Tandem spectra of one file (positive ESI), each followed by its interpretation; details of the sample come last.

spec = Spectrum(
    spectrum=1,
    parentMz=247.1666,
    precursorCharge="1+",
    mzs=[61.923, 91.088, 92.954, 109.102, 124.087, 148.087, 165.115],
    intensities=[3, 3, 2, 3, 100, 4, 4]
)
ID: Ion formula probably C12H19N6+. Elutes at 8.1 min.
Peak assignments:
m/z 124.087 C6H10N3+

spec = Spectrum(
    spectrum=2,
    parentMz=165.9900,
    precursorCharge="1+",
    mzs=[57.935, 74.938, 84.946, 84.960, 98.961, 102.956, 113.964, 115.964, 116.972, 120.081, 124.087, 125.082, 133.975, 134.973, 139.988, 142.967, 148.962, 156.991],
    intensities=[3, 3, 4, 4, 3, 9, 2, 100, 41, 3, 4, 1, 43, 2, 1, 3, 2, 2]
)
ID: Likely inorganic or metal-containing ion. Elutes at 8.2 min.

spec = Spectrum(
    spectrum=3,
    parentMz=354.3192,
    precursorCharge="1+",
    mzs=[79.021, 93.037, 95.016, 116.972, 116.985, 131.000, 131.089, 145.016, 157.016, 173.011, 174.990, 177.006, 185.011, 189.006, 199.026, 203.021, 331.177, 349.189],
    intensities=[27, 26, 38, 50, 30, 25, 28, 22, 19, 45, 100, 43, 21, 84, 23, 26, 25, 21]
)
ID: Not annotated. Elutes at 8.1 min.

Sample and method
Source: Mus musculus
Acquired on: Q Exactive
Sample metadata: material: ileum; method: reverse phase C18, positive ESI, Q Exactive; extract: methanol-water (1:1)
Dataset: ABX 3D Mouse Plates 1-16
MassIVE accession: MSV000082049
